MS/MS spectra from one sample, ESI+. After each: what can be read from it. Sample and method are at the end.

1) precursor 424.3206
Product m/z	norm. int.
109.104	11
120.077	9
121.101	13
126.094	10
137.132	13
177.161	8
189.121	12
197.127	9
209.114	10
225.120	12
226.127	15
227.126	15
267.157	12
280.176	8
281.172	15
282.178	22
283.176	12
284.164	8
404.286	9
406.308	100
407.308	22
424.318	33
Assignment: Best ion formula, uncertain: C28H42NO2+. Elutes at 379 s.

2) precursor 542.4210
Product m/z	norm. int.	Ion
107.087	4
111.121	3
123.118	5
161.093	5
163.147	4
175.112	5	C12H15O+
177.088	5
185.083	13	C12H11NO+•
197.085	4
219.212	6	C16H27+
222.158	3
231.175	5	C16H23O+
239.127	3
240.150	3
284.286	4
421.339	4
437.341	100	C30H45O2+
438.343	42
439.343	9
440.341	7
480.348	3
540.375	4
Assignment: Best ion formula, uncertain: C34H56NO4+. Elutes at 483 s.

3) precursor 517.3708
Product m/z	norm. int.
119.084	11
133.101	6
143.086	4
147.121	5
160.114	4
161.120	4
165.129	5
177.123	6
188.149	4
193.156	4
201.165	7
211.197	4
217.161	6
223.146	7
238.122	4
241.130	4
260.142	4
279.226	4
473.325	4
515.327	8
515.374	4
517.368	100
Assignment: Best ion formula, uncertain: C26H54NaO8+. This ion alone may not settle the call. Elutes at 388 s.

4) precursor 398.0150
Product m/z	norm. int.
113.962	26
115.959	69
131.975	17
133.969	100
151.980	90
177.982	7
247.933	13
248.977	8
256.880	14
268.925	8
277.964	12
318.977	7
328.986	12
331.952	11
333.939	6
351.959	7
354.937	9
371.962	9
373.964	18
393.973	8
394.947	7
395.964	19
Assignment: Likely inorganic or metal-containing ion. Elutes at 776 s.

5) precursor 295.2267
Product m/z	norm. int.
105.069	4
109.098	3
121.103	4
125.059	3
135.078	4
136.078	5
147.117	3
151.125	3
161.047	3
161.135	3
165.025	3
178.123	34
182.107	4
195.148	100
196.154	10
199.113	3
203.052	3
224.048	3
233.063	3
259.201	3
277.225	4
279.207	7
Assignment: Best ion formula, uncertain: C18H31O3+. This scan alone may not settle the call. Some main peaks are unassigned, so the spectrum may be mixed. Elutes at 265 s.

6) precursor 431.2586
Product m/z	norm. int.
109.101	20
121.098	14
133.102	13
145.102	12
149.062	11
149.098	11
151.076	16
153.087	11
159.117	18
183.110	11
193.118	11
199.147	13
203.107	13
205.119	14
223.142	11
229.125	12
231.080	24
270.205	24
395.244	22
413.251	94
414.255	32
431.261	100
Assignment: By mass alone: 159.117 C12H15+, 109.101 C8H13+. Elutes at 232 s.

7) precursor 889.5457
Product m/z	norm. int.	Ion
533.248	8
534.260	10	C30H36N3O6+
539.245	100
540.252	12	C37H34NO3+
549.251	6	C33H33N4O4+
551.229	24	C32H31N4O5+
552.236	13	C34H34NO6+
583.232	6
592.263	8
593.273	32	C35H37N4O5+
594.273	17	C36H38N2O6+•
609.266	8
610.244	21	C34H34N4O7+•
611.251	60	C34H35N4O7+
612.254	14
613.258	5
615.264	27	C39H37NO6+•
616.260	8
870.570	6
886.644	9
887.566	12
889.552	36	C54H73N4O7+ precursor
Assignment: Best ion formula, uncertain: C54H73N4O7+. This spectrum alone may not be enough to confirm it. Elutes at 627 s.

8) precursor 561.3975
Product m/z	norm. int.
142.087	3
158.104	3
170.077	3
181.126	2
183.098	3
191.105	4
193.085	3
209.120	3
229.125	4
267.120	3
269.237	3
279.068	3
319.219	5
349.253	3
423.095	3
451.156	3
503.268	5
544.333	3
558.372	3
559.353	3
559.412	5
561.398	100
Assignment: Best ion formula, uncertain: C28H58NaO9+. This ion alone may not settle the call. Elutes at 389 s.

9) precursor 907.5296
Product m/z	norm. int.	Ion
503.243	8
521.249	8
536.230	11
537.247	7
538.251	14	C36H32N3O2+
539.256	9
553.220	11
565.250	11	C38H33N2O3+
566.249	8	C33H37NNaO6+
581.279	7
597.207	40
598.215	18
607.257	10
608.267	10
625.259	31	C41H37O6+
626.263	19
629.237	100
630.242	18
886.549	7
903.554	10
904.561	11
907.538	57	C55H72N4NaO6+ precursor
Assignment: Best ion formula, uncertain: C55H72N4NaO6+. Elutes at 725 s.
Structure candidates for C55H72N4O6 [M+Na]+, most likely first: C=CC1=C(C)C2=NC1=CC1=NC(=C(CC)C1=CO)C=c1[nH]c3c(c1C)C(=O)C(C(=O)OC)C=3C1=NC(=C2)C(C)C1CCC(=O)OCC=C(C)CCCC(C)CCCC(C)CCCC(C)C, p=12% | CCC1=C(C)C2=NC1=CC1=NC3=C(C4=NC(=CC5=NC(=C2)C(C(C)=O)=C5C)C(C)C4CCC(=O)OCC=C(C)CCCC(C)CCCC(C)CCCC(C)C)C(C(=O)OC)C(=O)C3=C1C (in silico), p=5% | C=CC1=C2C=C3N=C(C=c4[nH]c5c(c4C)C(=O)C(C(=O)OC)C=5C4=NC(=CC(=N2)C1=CO)C(C)C4CCC(=O)OCC=C(C)CCCC(C)CCCC(C)CCCC(C)C)C(CC)=C3C, p=5% | none of these, p=78%

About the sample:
Organism or sample type: Atta texana
Instrument: maXis
Run details: material: fungus garden; setting: fungus garden layer B; method: C18 reversed phase LC, maXis Q-TOF, ESI positive; extract: dichloromethane-methanol (2:1)
Dataset: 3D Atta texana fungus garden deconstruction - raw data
